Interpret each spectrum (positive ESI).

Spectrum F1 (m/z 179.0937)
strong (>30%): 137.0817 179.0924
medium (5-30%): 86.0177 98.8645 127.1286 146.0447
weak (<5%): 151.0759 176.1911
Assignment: Fragments with one fitting formula: 137.0817 C6H9N4+. tR 0.6 min.

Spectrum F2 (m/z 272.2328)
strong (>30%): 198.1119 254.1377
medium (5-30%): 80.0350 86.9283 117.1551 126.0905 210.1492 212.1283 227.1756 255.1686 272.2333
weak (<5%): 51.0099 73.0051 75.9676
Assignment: Ion formula probably C14H30N3O2+. A better scan would help confirm this. tR 2.2 min.

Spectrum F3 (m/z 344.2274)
strong (>30%): 87.0437 [C4H7O2+] 175.0960 [C8H15O4+]
medium (5-30%): 89.0597 [C4H9O2+ (piece *CCOCCO)] 121.9951 131.0697 [C6H11O3+] 151.8372 157.0852 [C8H13O3+] 202.8426 231.0964 263.1480 [C12H23O6+ loss of C2H11NO2] 282.0514
weak (<5%): 56.0866 58.9041 61.0590 63.9487 69.9861 81.9924 124.8584 138.9970 144.8813 152.0124 326.0899
Assignment: [M+NH4]+ of C14H30O8, probably heptaethylene glycol, OCCOCCOCCOCCOCCOCCOCCO. Likely class: Organooxygen compounds. tR 2.2 min.
Structure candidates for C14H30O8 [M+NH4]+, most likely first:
  0.77 heptaethylene glycol, OCCOCCOCCOCCOCCOCCOCCO
  0.23 something else

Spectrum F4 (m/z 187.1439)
strong (>30%): 145.1332 [C7H17N2O+ loss of C2H2O] 159.1488 [C8H19N2O+ loss of CO] 187.1437 [C9H19N2O2+ (precursor)]
medium (5-30%): 100.1117 [C6H14N+ loss of C3H5NO2] 128.1066 [C7H14NO+ loss of C2H5NO] 142.1223 [C8H16NO+ loss of CH3NO]
weak (<5%): 83.0851 117.1382 127.1228 163.9401 169.1329 170.1169 181.9501
Assignment: [M+H]+ of C9H18N2O2; best candidate, uncertain: N-(6-formamidohexyl)acetamide, CC(=O)NCCCCCCNC=O. tR 2.3 min.
Structure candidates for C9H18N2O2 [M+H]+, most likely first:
  0.65 N-(6-formamidohexyl)acetamide, CC(=O)NCCCCCCNC=O
  0.35 something else

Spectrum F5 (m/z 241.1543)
strong (>30%): 241.1541 [C12H21N2O3+ (precursor)]
medium (5-30%): 100.1117 [C6H14N+] 117.1383 [C6H17N2+] 125.0230 [C6H5O3+] 143.1176 [C7H15N2O+ loss of C5H6O2] 223.1437 [C12H19N2O2+ loss of H2O] 224.1279 [C12H18NO3+ loss of NH3]
weak (<5%): 83.0857 99.0437 [C5H7O2+] 127.1225 [C7H15N2+] 128.0705 [C6H10NO2+] 142.1223 [C8H16NO+ loss of C4H5NO2] 182.1173 [C10H16NO2+ loss of C2H5NO] 195.1493 [C11H19N2O+ loss of CH2O2] 196.1324 [C11H18NO2+ loss of CH3NO] 197.1643 [C11H21N2O+ loss of CO2] 199.1434 [C10H19N2O2+ loss of C2H2O] 213.1594 [C11H21N2O2+ loss of CO] 223.0945 224.1466
Assignment: Ion C12H21N2O3+, likely [M+H]+ of C12H20N2O3; structure open. tR 2.7 min.

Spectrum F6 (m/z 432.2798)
strong (>30%): 87.0435 [C4H7O2+] 131.0697 [C6H11O3+]
medium (5-30%): 89.0591 [C4H9O2+] 113.0591 [C6H9O2+] 133.0854 [C6H13O3+] 157.0853 [C8H13O3+] 175.0962 [C8H15O4+] 177.1115 [C8H17O4+] 219.1213 [C10H19O5+]
weak (<5%): 52.0366 69.0338 73.0286 73.0651 86.0968 95.0493 97.0650 102.9387 103.9029 107.0702 117.0907 [C6H13O2+] 117.8492 195.1231 201.1118 221.1380 270.7175 351.2003 371.1068 417.3926
Assignment: [M+NH4]+ of C18H38O10; probably Nonaethylene glycol, OCCOCCOCCOCCOCCOCCOCCOCCOCCO or a near isomer. tR 3.0 min.
Structure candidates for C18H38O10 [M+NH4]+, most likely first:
  0.39 Nonaethylene glycol, OCCOCCOCCOCCOCCOCCOCCOCCOCCO
  0.61 something else

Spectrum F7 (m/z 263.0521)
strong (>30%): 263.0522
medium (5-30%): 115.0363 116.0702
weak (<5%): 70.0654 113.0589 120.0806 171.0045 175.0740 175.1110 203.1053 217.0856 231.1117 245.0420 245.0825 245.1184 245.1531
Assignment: Fragments with one fitting formula: 116.0702 C5H10NO2+, 113.0589 C6H9O2+. tR 3.0 min.

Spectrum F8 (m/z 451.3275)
strong (>30%): 433.3163 [C24H41N4O3+ loss of H2O] 451.3273 [C24H43N4O4+ (precursor)]
medium (5-30%): 207.1485 [C12H19N2O+] 210.1481 [C12H20NO2+] 324.2639 [C18H34N3O2+]
weak (<5%): 52.9267 78.0524 98.0965 100.1125 120.0808 178.8494 195.8304 198.1624 208.1333 [C12H18NO2+] 209.1656 224.1762 226.1441 227.1760 228.1602 334.2141 336.2278 [C18H30N3O3+] 337.2108 [C18H29N2O4+] 341.2914 353.2553 354.2369 [C18H32N3O4+ loss of C6H11N] 369.9004 392.0572 422.2996
Assignment: Ion C24H43N4O4+, likely [M+H]+ of C24H42N4O4; structure open. Likely class: Lactams. tR 3.1 min.
Structure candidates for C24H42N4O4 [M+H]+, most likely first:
  0.17 O=C1CCCCC(=O)NCCCCCCNC(=O)CCCCC(=O)NCCCCC=CN1 (in silico)
  0.83 something else

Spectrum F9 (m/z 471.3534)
strong (>30%): 471.3499 [C24H47N4O5+ (precursor)]
medium (5-30%): 210.1483 [C12H20NO2+] 453.3418 [C24H45N4O4+ loss of H2O]
weak (<5%): 100.1115 [C6H14N+] 117.1380 [C6H17N2+] 209.1645 [C12H21N2O+] 227.1749 [C12H23N2O2+] 228.1588 [C12H22NO3+] 245.1846 [C12H25N2O3+] 326.2777 327.2263 [C17H31N2O4+] 336.2267 337.2112 343.3043 355.2213 [C18H31N2O5+] 358.2682 [C18H36N3O4+] 435.3313 [C24H43N4O3+ loss of 2 H2O]
Assignment: [M+H]+ of C24H46N4O5; best candidate, uncertain: NCCCCCCNC(=O)CCCCC(=O)NCCCCCCNC(=O)CCCCC(=O)O. Likely class: Fatty Acyls. tR 3.7 min.
Structure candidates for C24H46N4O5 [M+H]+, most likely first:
  0.59 NCCCCCCNC(=O)CCCCC(=O)NCCCCCCNC(=O)CCCCC(=O)O
  0.41 something else

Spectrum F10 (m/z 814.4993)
strong (>30%): 89.0592 [C4H9O2+] 133.0854 [C6H13O3+]
medium (5-30%): 87.0436 [C4H7O2+] 101.0593 [C5H9O2+] 131.0693 [C6H11O3+] 145.0853 [C7H13O3+] 177.1116 [C8H17O4+]
weak (<5%): 57.8936 66.9268 70.0067 93.0832 99.0434 102.9620 107.0695 [C4H11O3+] 117.0907 130.0856 151.0967 152.0255 158.8558 167.8398 171.1008 175.0963 221.1388 279.0273 480.6972 570.9257 599.2838
Assignment: Ion C35H76NO19+, likely [M+NH4]+ of C35H72O19; structure open. tR 4.4 min.
Structure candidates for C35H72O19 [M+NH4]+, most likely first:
  0.08 OCCOCCOCCOCCOCCOCCOCCOCCOCCOCCOCCOCCOCCOCCOCCOCCOCC(O)CO (in silico)
  0.05 OCCOCCOCCOCCOCC(COCCOCCOCCO)(COCCOCCOCCOCCO)COCCOCCOCCOCCO
  0.87 something else

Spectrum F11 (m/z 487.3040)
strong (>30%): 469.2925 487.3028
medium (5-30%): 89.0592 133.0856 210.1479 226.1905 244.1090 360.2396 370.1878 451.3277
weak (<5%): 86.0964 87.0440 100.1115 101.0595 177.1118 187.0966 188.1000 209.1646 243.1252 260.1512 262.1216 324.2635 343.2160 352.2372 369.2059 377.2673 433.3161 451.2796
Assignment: Precursor loses H2O to 469.2925, HCl to 451.3277. Fragments with one fitting formula: 133.0856 C6H13O3+, 100.1115 C6H14N+, 89.0592 C4H9O2+. tR 4.8 min.

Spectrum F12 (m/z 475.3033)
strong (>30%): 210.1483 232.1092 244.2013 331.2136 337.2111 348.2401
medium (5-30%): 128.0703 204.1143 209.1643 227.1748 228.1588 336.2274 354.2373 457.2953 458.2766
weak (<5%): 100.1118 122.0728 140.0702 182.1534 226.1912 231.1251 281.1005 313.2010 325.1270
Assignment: Formula candidates: C22H44N4O5P+, score 0.61; C27H40N4NaO2+, score 0.34. Top candidate: [M+H]+ of C22H43N4O5P. If C22H44N4O5P+: peaks explained: 458.2766 C22H41N3O5P+, 348.2401 C16H35N3O3P+, 331.2136 C16H32N2O3P+, 244.2013 C12H26N3O2+, 232.1092 C10H19NO3P+, 227.1748 C12H23N2O2+, 210.1483 C12H20NO2+, 209.1643 C12H21N2O+, 128.0703 C6H10NO2+. Precursor loses NH3 to 458.2766. tR 5.1 min.

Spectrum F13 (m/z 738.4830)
strong (>30%): 89.0592 [C4H9O2+] 133.0855 [C6H13O3+]
medium (5-30%): 59.0493 [C3H7O+] 87.0436 [C4H7O2+] 103.0750 [C5H11O2+] 107.0699 [C4H11O3+] 117.0905 [C6H13O2+] 129.0904 [C7H13O2+] 131.0698 [C6H11O3+] 147.1008 [C7H15O3+] 177.1116 [C8H17O4+]
weak (<5%): 73.0282 73.0646 85.0644 101.0591 [C5H9O2+] 130.0860 149.1168 151.0963 175.0968 191.1279 195.1220 196.0268 221.1386
Assignment: Ion C33H72NO16+, likely [M+NH4]+ of C33H68O16; structure open. tR 5.4 min.
Structure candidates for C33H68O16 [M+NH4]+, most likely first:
  0.20 CCCOCCOCCOCCOCCOCCOCCOCCOCCOCCOCCOCCOCCOCCOCCOCCO
  0.80 something else

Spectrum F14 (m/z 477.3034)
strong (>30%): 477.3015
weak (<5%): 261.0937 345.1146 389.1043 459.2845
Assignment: Ion formula probably C22H46NaO9+. Another ion of the same compound would help confirm this. tR 6.0 min.

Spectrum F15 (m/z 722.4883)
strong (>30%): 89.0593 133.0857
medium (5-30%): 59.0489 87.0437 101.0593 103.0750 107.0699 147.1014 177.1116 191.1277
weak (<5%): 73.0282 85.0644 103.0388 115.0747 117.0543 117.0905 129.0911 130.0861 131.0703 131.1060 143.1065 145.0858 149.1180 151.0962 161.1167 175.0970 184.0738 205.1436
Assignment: Fragments with one fitting formula: 147.1014 C7H15O3+, 133.0857 C6H13O3+, 107.0699 C4H11O3+, 103.0750 C5H11O2+, 101.0593 C5H9O2+, 89.0593 C4H9O2+, 87.0437 C4H7O2+, 59.0489 C3H7O+. tR 6.0 min.

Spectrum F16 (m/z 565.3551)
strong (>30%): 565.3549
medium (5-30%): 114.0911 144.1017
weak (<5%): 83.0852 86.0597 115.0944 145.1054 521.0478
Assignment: Ion formula C26H54NaO11+; adduct and structure open. Another ion of the same compound would help confirm this. tR 6.1 min.

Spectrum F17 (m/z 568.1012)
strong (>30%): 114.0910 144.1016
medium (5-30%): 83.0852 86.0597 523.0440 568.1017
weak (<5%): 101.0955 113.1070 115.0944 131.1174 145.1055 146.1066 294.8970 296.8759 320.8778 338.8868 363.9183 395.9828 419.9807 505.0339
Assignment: Fragments with one fitting formula: 144.1016 C7H14NO2+, 114.0910 C6H12NO+, 86.0597 C4H8NO+, 83.0852 C6H11+. tR 6.1 min.

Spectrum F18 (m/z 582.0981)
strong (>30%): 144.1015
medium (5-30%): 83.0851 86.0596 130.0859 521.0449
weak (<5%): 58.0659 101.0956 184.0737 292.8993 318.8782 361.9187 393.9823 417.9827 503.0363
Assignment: Fragments with one fitting formula: 144.1015 C7H14NO2+, 130.0859 C6H12NO2+, 86.0596 C4H8NO+, 83.0851 C6H11+. tR 6.2 min.

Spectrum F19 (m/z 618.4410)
strong (>30%): 59.0496 [C3H7O+] 89.0594 [C4H9O2+] 103.0750 [C5H11O2+] 133.0857 [C6H13O3+] 147.1013 [C7H15O3+]
medium (5-30%): 69.0695 [C5H9+] 83.0853 [C6H11+] 87.0436 [C4H7O2+] 101.0594 [C5H9O2+] 107.0701 [C4H11O3+] 115.0755 [C6H11O2+] 117.0541 [C5H9O3+] 117.0906 [C6H13O2+] 131.0701 [C6H11O3+] 161.1171 [C8H17O3+] 177.1113 [C8H17O4+] 191.1270 [C9H19O4+] 205.1437 [C10H21O4+]
weak (<5%): 59.0467 73.0285 99.0803 [C6H11O+] 121.0852 125.1318 129.0905 [C7H13O2+] 173.1163 175.1322 219.1596 497.1674
Assignment: Ion C29H64NO12+, likely [M+NH4]+ of C29H60O12; structure open. tR 6.7 min.

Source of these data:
Source given for the study: environmental samples
Instrument: LTQ Orbitrap Elite
Sample: material: aerosol; site: Imperial Beach; setting: coastal air; method: LC-MS/MS positive mode, LTQ Orbitrap Elite; latitude and longitude as deposited: 32.58 N, 117.13 W
Dataset: IB2020 Ocean-Air transport Non-targted MS/MS pos mode (partial)
